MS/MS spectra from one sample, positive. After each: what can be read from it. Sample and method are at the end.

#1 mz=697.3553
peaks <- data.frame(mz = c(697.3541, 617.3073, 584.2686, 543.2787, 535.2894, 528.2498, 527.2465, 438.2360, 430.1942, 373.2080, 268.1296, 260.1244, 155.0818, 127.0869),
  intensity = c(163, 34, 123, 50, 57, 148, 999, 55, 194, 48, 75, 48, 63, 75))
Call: C30H49N8O11+; most likely C30H48N8O11 as [M+H]+. No structure assigned. Confidence 0.76. RT = 102 s.
Assigned peaks: m/z 127.0869 C6H11N2O+ | m/z 155.0818 C7H11N2O2+ | m/z 260.1244 C10H18N3O5+ | m/z 268.1296 C12H18N3O4+ | m/z 430.1942 C17H28N5O8+ | m/z 438.2360 C20H32N5O6+ | m/z 527.2465 C22H35N6O9+ | m/z 543.2787 C23H39N6O9+ | m/z 584.2686 C24H38N7O10+ | m/z 697.3541 C30H49N8O11+ precursor

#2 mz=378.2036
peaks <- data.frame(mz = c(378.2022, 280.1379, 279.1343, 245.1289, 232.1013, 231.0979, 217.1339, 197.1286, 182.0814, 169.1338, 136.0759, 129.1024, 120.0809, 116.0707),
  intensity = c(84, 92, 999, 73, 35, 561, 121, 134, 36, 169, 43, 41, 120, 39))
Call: [M+H]+ of C19H27N3O5; a weak lead is Val-Pro-Tyr, CC(C)C(N)C(=O)N1CCCC1C(=O)NC(Cc1ccc(O)cc1)C(=O)O or something close to it. Likely class: Carboxylic acids and derivatives. Confidence 0.65. RT = 104 s.
Assigned peaks: m/z 136.0759 C8H10NO+ | m/z 169.1338 C9H17N2O+ | m/z 197.1286 C10H17N2O2+ | m/z 217.1339 C13H17N2O+ | m/z 231.0979 C9H15N2O5+ | m/z 245.1289 C14H17N2O2+ | m/z 279.1343 C14H19N2O4+ (loss of C5H9NO) | m/z 378.2022 C19H28N3O5+ precursor
Possible structures for C19H27N3O5 [M+H]+ (probability): 0.65 Val-Pro-Tyr, CC(C)C(N)C(=O)N1CCCC1C(=O)NC(Cc1ccc(O)cc1)C(=O)O | 0.35 something else

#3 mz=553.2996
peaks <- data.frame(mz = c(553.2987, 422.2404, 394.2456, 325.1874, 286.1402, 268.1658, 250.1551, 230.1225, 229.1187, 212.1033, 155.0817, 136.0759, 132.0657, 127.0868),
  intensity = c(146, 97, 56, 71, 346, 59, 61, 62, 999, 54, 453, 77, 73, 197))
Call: C25H41N6O8+; most likely C25H40N6O8 as [M+H]+. No structure assigned. Confidence 0.90. RT = 104 s.
Assigned peaks: m/z 127.0868 C6H11N2O+ | m/z 132.0657 C5H10NO3+ | m/z 136.0759 C8H10NO+ | m/z 155.0817 C7H11N2O2+ | m/z 212.1033 C9H14N3O3+ | m/z 229.1187 C10H17N2O4+ | m/z 250.1551 C13H20N3O2+ | m/z 268.1658 C13H22N3O3+ | m/z 286.1402 C12H20N3O5+ | m/z 325.1874 C15H25N4O4+ | m/z 394.2456 C19H32N5O4+ | m/z 422.2404 C20H32N5O5+ | m/z 553.2987 C25H41N6O8+ precursor

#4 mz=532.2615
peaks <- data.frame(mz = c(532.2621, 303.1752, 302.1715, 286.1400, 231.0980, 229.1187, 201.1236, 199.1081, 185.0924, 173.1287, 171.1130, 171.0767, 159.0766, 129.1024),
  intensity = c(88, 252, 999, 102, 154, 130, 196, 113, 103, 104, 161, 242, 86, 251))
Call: Ion formula probably C22H38N5O10+. Confidence 0.74. RT = 104 s.
Assigned peaks: m/z 159.0766 C6H11N2O3+ | m/z 171.0767 C7H11N2O3+ | m/z 171.1130 C8H15N2O2+ | m/z 173.1287 C8H17N2O2+ | m/z 185.0924 C8H13N2O3+ | m/z 199.1081 C9H15N2O3+ | m/z 201.1236 C9H17N2O3+ | m/z 229.1187 C10H17N2O4+ | m/z 231.0980 C9H15N2O5+ | m/z 286.1400 C12H20N3O5+ | m/z 302.1715 C13H24N3O5+ | m/z 532.2621 C22H38N5O10+ precursor

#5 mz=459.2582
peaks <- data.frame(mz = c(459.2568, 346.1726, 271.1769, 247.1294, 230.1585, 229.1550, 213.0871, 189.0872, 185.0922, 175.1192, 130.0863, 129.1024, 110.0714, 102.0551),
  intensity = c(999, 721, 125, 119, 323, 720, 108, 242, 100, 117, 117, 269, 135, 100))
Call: Small ions: 130.0863 C6H12NO2+, 110.0714 C5H8N3+, 102.0551 C4H8NO2+. Possible markers: 110.0714 (histidine immonium). No formula scored well. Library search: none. RT = 107 s

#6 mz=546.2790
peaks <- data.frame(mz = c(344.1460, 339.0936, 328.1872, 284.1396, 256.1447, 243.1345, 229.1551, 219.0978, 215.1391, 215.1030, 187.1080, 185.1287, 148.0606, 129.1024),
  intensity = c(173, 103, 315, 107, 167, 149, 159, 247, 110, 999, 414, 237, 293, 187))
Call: Small ions: 148.0606 C5H10NO4+. No formula scored well. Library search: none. RT = 108 s

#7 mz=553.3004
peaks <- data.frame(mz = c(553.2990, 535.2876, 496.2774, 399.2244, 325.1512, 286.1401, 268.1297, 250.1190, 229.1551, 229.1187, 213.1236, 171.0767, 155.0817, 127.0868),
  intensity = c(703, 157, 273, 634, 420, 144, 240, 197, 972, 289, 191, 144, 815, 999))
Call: C25H41N6O8+; most likely C25H40N6O8 as [M+H]+. No structure assigned. Confidence 0.78. RT = 115 s.
Assigned peaks: m/z 127.0868 C6H11N2O+ | m/z 155.0817 C7H11N2O2+ | m/z 171.0767 C7H11N2O3+ | m/z 213.1236 C10H17N2O3+ | m/z 229.1187 C10H17N2O4+ | m/z 229.1551 C11H21N2O3+ | m/z 250.1190 C12H16N3O3+ | m/z 268.1297 C12H18N3O4+ | m/z 286.1401 C12H20N3O5+ | m/z 325.1512 C14H21N4O5+ | m/z 399.2244 C18H31N4O6+ | m/z 496.2774 C23H38N5O7+ (loss of C2H3NO) | m/z 535.2876 C25H39N6O7+ (loss of H2O) | m/z 553.2990 C25H41N6O8+ precursor

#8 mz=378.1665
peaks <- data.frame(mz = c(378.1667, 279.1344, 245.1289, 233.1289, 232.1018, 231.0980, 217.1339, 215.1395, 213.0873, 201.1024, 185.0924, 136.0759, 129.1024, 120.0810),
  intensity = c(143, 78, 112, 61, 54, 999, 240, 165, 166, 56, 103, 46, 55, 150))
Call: [M+H]+ of C18H23N3O6; a weak lead is Pro-Asp-Phe, O=C(O)CC(NC(=O)C1CCCN1)C(=O)NC(Cc1ccccc1)C(=O)O or something close to it. Confidence 0.51. RT = 115 s.
Assigned peaks: m/z 136.0759 C8H10NO+ | m/z 185.0924 C8H13N2O3+ | m/z 201.1024 C12H13N2O+ | m/z 213.0873 C9H13N2O4+ | m/z 215.1395 C10H19N2O3+ | m/z 217.1339 C13H17N2O+ | m/z 231.0980 C9H15N2O5+ | m/z 233.1289 C13H17N2O2+ | m/z 245.1289 C14H17N2O2+ | m/z 279.1344 C14H19N2O4+ (loss of C4H5NO2) | m/z 378.1667 C18H24N3O6+ precursor
Possible structures for C18H23N3O6 [M+H]+ (probability): 0.33 Pro-Asp-Phe, O=C(O)CC(NC(=O)C1CCCN1)C(=O)NC(Cc1ccccc1)C(=O)O | 0.67 something else

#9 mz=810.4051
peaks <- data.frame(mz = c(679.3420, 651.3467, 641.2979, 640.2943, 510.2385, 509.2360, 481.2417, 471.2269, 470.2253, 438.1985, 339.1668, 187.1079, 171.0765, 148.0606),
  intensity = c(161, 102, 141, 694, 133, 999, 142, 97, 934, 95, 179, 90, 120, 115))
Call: Small ions: 171.0765 C7H11N2O3+, 148.0606 C5H10NO4+. No formula scored well. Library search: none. RT = 117 s

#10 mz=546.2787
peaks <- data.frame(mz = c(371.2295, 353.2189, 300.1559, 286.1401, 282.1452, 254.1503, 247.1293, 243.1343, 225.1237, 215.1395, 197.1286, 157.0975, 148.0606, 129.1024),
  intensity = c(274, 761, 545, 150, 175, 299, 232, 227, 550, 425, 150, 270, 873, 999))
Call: Small ions: 157.0975 C7H13N2O2+, 148.0606 C5H10NO4+. No formula scored well. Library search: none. RT = 119 s

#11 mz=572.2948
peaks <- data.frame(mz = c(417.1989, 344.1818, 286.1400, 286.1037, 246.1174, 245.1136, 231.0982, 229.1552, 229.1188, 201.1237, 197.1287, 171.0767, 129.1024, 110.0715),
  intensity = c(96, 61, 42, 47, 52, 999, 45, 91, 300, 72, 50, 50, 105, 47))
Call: Ion formula probably C25H42N5O10+. This scan alone may not settle the call. Confidence 0.54. RT = 120 s.
Assigned peaks: m/z 110.0715 C5H8N3+ | m/z 171.0767 C7H11N2O3+ | m/z 197.1287 C10H17N2O2+ | m/z 201.1237 C9H17N2O3+ | m/z 229.1188 C10H17N2O4+ | m/z 229.1552 C11H21N2O3+ | m/z 231.0982 C9H15N2O5+ | m/z 245.1136 C10H17N2O5+ | m/z 286.1037 C11H16N3O6+ | m/z 286.1400 C12H20N3O5+ | m/z 344.1818 C15H26N3O6+ | m/z 417.1989 C17H29N4O8+

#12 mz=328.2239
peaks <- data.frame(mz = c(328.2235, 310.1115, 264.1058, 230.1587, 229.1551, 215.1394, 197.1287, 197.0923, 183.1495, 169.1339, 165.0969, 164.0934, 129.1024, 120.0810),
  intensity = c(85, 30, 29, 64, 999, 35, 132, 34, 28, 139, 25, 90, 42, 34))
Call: [M+H]+ of C16H29N3O4; a weak lead is Diprotin B, CC(C)CC(NC(=O)C1CCCN1C(=O)C(N)C(C)C)C(=O)O or something close to it. Likely class: Carboxylic acids and derivatives. Confidence 0.52. RT = 123 s.
Assigned peaks: m/z 169.1339 C9H17N2O+ | m/z 197.1287 C10H17N2O2+ | m/z 229.1551 C11H21N2O3+ (loss of C5H9NO) | m/z 328.2235 C16H30N3O4+ precursor
Possible structures for C16H29N3O4 [M+H]+ (probability): 0.39 Diprotin B, CC(C)CC(NC(=O)C1CCCN1C(=O)C(N)C(C)C)C(=O)O | 0.31 CCC(C)C(NC(=O)C1CCCN1C(=O)C(N)C(C)C)C(=O)O | 0.30 something else

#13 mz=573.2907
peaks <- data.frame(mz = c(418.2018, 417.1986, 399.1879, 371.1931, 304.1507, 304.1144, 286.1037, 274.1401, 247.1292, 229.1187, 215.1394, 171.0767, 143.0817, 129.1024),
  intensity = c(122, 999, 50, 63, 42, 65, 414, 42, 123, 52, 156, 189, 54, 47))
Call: Small ions: 171.0767 C7H11N2O3+, 143.0817 C6H11N2O2+. No formula scored well. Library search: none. RT = 124 s

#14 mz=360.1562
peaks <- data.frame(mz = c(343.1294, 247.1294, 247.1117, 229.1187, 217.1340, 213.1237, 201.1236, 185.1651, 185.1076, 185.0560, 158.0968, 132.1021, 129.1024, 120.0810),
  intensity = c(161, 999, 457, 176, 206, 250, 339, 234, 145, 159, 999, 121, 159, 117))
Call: C18H22N3O5+; most likely C18H21N3O5 as [M+H]+. No structure assigned. This scan alone may not settle the call. Confidence 0.92. RT = 124 s.
Assigned peaks: m/z 132.1021 C6H14NO2+ | m/z 158.0968 C11H12N+ | m/z 185.0560 C7H9N2O4+ | m/z 185.1076 C12H13N2+ | m/z 201.1236 C9H17N2O3+ | m/z 213.1237 C10H17N2O3+ | m/z 217.1340 C13H17N2O+ | m/z 229.1187 C10H17N2O4+ | m/z 343.1294 C18H19N2O5+ (loss of NH3)
Possible structures for C18H21N3O5 [M+H]+ (probability): 0.15 CC1NC(C(=O)NC(CCC(=O)O)C(=O)O)Cc2c1[nH]c1ccccc21 (in silico) | 0.85 something else

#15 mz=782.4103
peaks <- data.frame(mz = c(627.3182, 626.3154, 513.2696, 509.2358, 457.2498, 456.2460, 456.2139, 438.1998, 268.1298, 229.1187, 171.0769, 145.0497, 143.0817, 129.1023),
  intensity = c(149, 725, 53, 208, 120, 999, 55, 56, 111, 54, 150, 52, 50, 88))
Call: Small ions: 171.0769 C7H11N2O3+, 145.0497 C6H9O4+, 143.0817 C6H11N2O2+. No formula scored well. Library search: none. RT = 125 s

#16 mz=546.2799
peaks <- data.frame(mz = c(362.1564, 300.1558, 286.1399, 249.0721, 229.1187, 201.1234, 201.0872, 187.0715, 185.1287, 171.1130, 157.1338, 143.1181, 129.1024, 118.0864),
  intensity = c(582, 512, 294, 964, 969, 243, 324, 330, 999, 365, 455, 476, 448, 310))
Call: Small ions: 171.1130 C8H15N2O2+, 157.1338 C8H17N2O+, 143.1181 C7H15N2O+, 118.0864 C5H12NO2+. No formula scored well. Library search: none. RT = 128 s

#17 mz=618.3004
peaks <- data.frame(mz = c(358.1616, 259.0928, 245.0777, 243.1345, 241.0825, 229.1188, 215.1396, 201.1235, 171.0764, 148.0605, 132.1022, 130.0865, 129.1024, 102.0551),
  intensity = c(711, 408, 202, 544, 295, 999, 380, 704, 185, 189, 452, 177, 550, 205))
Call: Small ions: 171.0764 C7H11N2O3+, 148.0605 C5H10NO4+, 132.1022 C6H14NO2+, 130.0865 C6H12NO2+, 102.0551 C4H8NO2+. No formula scored well. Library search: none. RT = 130 s

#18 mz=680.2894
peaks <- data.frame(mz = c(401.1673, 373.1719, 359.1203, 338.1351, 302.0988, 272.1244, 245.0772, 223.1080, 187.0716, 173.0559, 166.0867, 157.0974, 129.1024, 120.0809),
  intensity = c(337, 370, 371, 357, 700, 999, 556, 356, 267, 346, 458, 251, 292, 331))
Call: Ion formula probably C32H43N5NaO10+. Another ion of the same compound would help confirm this. Confidence 0.81. RT = 134 s.
Assigned peaks: m/z 157.0974 C7H13N2O2+ | m/z 166.0867 C9H12NO2+ | m/z 173.0559 C6H9N2O4+ | m/z 187.0716 C7H11N2O4+ | m/z 223.1080 C11H15N2O3+ | m/z 245.0772 C9H13N2O6+ | m/z 272.1244 C11H18N3O5+ | m/z 302.0988 C11H16N3O7+ | m/z 338.1351 C15H20N3O6+ | m/z 359.1203 C13H19N4O8+ | m/z 373.1719 C15H25N4O7+ | m/z 401.1673 C16H25N4O8+

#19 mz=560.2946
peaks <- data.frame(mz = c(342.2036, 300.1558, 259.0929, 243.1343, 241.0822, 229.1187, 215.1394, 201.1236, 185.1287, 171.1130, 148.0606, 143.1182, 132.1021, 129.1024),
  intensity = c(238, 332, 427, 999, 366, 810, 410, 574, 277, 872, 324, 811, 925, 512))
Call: Ion formula probably C24H42N5O10+. This scan alone may not settle the call. Confidence 0.73. RT = 134 s.
Assigned peaks: m/z 132.1021 C6H14NO2+ | m/z 143.1182 C7H15N2O+ | m/z 148.0606 C5H10NO4+ | m/z 171.1130 C8H15N2O2+ | m/z 185.1287 C9H17N2O2+ | m/z 201.1236 C9H17N2O3+ | m/z 215.1394 C10H19N2O3+ | m/z 229.1187 C10H17N2O4+ | m/z 241.0822 C10H13N2O5+ | m/z 243.1343 C11H19N2O4+ | m/z 259.0929 C10H15N2O6+ | m/z 300.1558 C13H22N3O5+ | m/z 342.2036 C16H28N3O5+

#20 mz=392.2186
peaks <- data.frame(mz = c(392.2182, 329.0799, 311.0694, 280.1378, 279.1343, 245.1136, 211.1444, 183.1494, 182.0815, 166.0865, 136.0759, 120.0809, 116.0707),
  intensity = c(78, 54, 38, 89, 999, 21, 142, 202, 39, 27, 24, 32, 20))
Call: [M+H]+ of C20H29N3O5; a weak lead is Ile-Pro-Tyr, CCC(C)C(N)C(=O)N1CCCC1C(=O)NC(Cc1ccc(O)cc1)C(=O)O or something close to it. Likely class: Carboxylic acids and derivatives. Confidence 0.52. RT = 135 s.
Assigned peaks: m/z 183.1494 C10H19N2O+ | m/z 211.1444 C11H19N2O2+ | m/z 279.1343 C14H19N2O4+ | m/z 392.2182 C20H30N3O5+ precursor
Possible structures for C20H29N3O5 [M+H]+ (probability): 0.16 Ile-Pro-Tyr, CCC(C)C(N)C(=O)N1CCCC1C(=O)NC(Cc1ccc(O)cc1)C(=O)O | 0.11 Leu-Pro-Tyr, CC(C)CC(N)C(=O)N1CCCC1C(=O)NC(Cc1ccc(O)cc1)C(=O)O | 0.73 something else

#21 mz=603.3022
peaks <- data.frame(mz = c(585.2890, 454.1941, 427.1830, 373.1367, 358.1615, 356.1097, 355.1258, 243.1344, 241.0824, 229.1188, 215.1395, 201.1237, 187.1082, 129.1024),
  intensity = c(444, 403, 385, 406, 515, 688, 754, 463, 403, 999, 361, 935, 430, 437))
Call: Ranked ion formulas (unconfirmed): C30H43N4O9+ (score 0.16, explains 95%). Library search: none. RT = 137 s

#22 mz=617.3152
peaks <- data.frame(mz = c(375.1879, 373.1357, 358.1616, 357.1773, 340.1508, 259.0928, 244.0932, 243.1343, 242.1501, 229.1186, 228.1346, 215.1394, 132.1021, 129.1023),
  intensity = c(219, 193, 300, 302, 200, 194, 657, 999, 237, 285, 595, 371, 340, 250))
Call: Ion formula probably C26H45N6O11+. Confidence 0.60. RT = 138 s.
Assigned peaks: m/z 132.1021 C6H14NO2+ | m/z 215.1394 C10H19N2O3+ | m/z 228.1346 C10H18N3O3+ | m/z 229.1186 C10H17N2O4+ | m/z 242.1501 C11H20N3O3+ | m/z 243.1343 C11H19N2O4+ | m/z 244.0932 C9H14N3O5+ | m/z 259.0928 C10H15N2O6+ | m/z 340.1508 C15H22N3O6+ | m/z 357.1773 C15H25N4O6+ | m/z 358.1616 C15H24N3O7+ | m/z 373.1357 C14H21N4O8+ | m/z 375.1879 C15H27N4O7+

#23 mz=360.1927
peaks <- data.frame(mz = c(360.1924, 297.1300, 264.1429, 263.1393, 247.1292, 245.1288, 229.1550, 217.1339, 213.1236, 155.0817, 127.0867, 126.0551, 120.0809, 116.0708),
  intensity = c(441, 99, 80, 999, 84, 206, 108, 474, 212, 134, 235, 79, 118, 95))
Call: [M+H]+ of C19H25N3O4; a weak lead is Pro-Pro-Phe, O=C(O)C(Cc1ccccc1)NC(=O)C1CCCN1C(=O)C1CCCN1 or something close to it. Likely class: Polypeptides. Confidence 0.53. RT = 138 s.
Assigned peaks: m/z 116.0708 C5H10NO2+ | m/z 126.0551 C6H8NO2+ | m/z 127.0867 C6H11N2O+ | m/z 155.0817 C7H11N2O2+ | m/z 213.1236 C10H17N2O3+ | m/z 217.1339 C13H17N2O+ | m/z 229.1550 C11H21N2O3+ | m/z 245.1288 C14H17N2O2+ | m/z 263.1393 C14H19N2O3+ (loss of C5H7NO) | m/z 360.1924 C19H26N3O4+ precursor
Possible structures for C19H25N3O4 [M+H]+ (probability): 0.53 Pro-Pro-Phe, O=C(O)C(Cc1ccccc1)NC(=O)C1CCCN1C(=O)C1CCCN1 | 0.07 Pro-Phe-Pro, O=C(NC(Cc1ccccc1)C(=O)N1CCCC1C(=O)O)C1CCCN1 | 0.03 Phe-Pro-Pro, NC(Cc1ccccc1)C(=O)N1CCCC1C(=O)N1CCCC1C(=O)O | 0.37 something else

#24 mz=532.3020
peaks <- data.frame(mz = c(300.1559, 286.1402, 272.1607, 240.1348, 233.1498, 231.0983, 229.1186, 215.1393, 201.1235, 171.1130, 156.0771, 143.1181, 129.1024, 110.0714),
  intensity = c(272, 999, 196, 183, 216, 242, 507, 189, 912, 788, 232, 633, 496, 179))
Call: Ion formula probably C28H42N3O7+. Confidence 0.60. RT = 142 s.
Assigned peaks: m/z 110.0714 C5H8N3+ | m/z 143.1181 C7H15N2O+ | m/z 156.0771 C6H10N3O2+ | m/z 171.1130 C8H15N2O2+ | m/z 201.1235 C9H17N2O3+ | m/z 215.1393 C10H19N2O3+ | m/z 229.1186 C10H17N2O4+ | m/z 231.0983 C9H15N2O5+ | m/z 233.1498 C10H21N2O4+ | m/z 240.1348 C11H18N3O3+ | m/z 272.1607 C12H22N3O4+ | m/z 286.1402 C12H20N3O5+ | m/z 300.1559 C13H22N3O5+

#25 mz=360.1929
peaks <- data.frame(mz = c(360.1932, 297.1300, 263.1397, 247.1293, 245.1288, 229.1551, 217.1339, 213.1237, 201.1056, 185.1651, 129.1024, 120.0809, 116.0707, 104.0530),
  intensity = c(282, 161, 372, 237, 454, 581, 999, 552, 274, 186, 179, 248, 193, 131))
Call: Likely Phe-Pro-Pro, NC(Cc1ccccc1)C(=O)N1CCCC1C(=O)N1CCCC1C(=O)O or a close isomer (C19H25N3O4, [M+H]+). Confidence 0.72. RT = 143 s.
Assigned peaks: m/z 116.0707 C5H10NO2+ | m/z 185.1651 C10H21N2O+ | m/z 213.1237 C10H17N2O3+ | m/z 217.1339 C13H17N2O+ | m/z 229.1551 C11H21N2O3+ | m/z 245.1288 C14H17N2O2+ | m/z 263.1397 C14H19N2O3+ (loss of C5H7NO) | m/z 360.1932 C19H26N3O4+ precursor
Possible structures for C19H25N3O4 [M+H]+ (probability): 0.72 Phe-Pro-Pro, NC(Cc1ccccc1)C(=O)N1CCCC1C(=O)N1CCCC1C(=O)O | 0.06 Pro-Phe-Pro, O=C(NC(Cc1ccccc1)C(=O)N1CCCC1C(=O)O)C1CCCN1 | 0.22 something else

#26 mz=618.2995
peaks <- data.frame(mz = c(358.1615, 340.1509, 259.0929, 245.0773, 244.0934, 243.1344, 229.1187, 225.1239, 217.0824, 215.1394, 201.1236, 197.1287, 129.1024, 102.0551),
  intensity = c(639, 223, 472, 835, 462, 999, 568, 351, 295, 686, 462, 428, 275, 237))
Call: C26H44N5O12+; most likely C26H43N5O12 as [M+H]+. No structure assigned. This scan alone may not settle the call. Confidence 0.84. RT = 147 s.
Assigned peaks: m/z 102.0551 C4H8NO2+ | m/z 197.1287 C10H17N2O2+ | m/z 201.1236 C9H17N2O3+ | m/z 215.1394 C10H19N2O3+ | m/z 217.0824 C8H13N2O5+ | m/z 225.1239 C11H17N2O3+ | m/z 229.1187 C10H17N2O4+ | m/z 243.1344 C11H19N2O4+ | m/z 244.0934 C9H14N3O5+ | m/z 245.0773 C9H13N2O6+ | m/z 259.0929 C10H15N2O6+ | m/z 340.1509 C15H22N3O6+ | m/z 358.1615 C15H24N3O7+

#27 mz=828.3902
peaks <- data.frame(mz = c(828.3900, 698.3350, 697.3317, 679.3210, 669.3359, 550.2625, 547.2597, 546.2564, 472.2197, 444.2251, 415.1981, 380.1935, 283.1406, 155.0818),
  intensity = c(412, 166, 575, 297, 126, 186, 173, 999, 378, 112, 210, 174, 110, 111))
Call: C38H54N9O12+; most likely C38H53N9O12 as [M+H]+. No structure assigned. Confidence 0.79. RT = 147 s.
Assigned peaks: m/z 155.0818 C7H11N2O2+ | m/z 283.1406 C12H19N4O4+ | m/z 828.3900 C38H54N9O12+ precursor

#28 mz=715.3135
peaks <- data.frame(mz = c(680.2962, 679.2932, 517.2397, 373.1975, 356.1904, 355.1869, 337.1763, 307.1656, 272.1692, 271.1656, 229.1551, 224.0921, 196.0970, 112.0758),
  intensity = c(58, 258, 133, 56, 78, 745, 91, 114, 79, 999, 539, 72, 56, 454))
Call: Losses from the precursor: 2 H2O to 679.2932. Small ions: 112.0758 C6H10NO+. No formula scored well. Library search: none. RT = 148 s

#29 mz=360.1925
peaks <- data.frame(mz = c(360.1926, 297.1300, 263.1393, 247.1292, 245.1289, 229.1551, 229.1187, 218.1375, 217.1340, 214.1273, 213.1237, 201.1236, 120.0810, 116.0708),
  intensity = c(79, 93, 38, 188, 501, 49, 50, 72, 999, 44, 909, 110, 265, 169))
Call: Likely Phe-Pro-Pro, NC(Cc1ccccc1)C(=O)N1CCCC1C(=O)N1CCCC1C(=O)O or a close isomer (C19H25N3O4, [M+H]+). Likely class: Polypeptides. Confidence 0.74. RT = 148 s.
Assigned peaks: m/z 116.0708 C5H10NO2+ | m/z 201.1236 C9H17N2O3+ | m/z 213.1237 C10H17N2O3+ | m/z 217.1340 C13H17N2O+ | m/z 229.1187 C10H17N2O4+ | m/z 229.1551 C11H21N2O3+ | m/z 245.1289 C14H17N2O2+ | m/z 360.1926 C19H26N3O4+ precursor
Possible structures for C19H25N3O4 [M+H]+ (probability): 0.74 Phe-Pro-Pro, NC(Cc1ccccc1)C(=O)N1CCCC1C(=O)N1CCCC1C(=O)O | 0.06 Pro-Phe-Pro, O=C(NC(Cc1ccccc1)C(=O)N1CCCC1C(=O)O)C1CCCN1 | 0.20 something else

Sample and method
Organism or sample type: Bacillus sp. BK100
MS platform: Q Exactive
Study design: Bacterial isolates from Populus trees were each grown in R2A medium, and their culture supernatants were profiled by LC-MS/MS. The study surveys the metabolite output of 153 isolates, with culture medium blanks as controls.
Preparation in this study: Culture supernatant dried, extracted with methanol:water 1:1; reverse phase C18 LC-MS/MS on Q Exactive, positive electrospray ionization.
Strain: Bacillus sp. BK100
Method: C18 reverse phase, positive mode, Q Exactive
Material: culture supernatant
Extract: methanol-water (1:1)
Medium: R2A
Project: Populus trees 153 microbial isolates
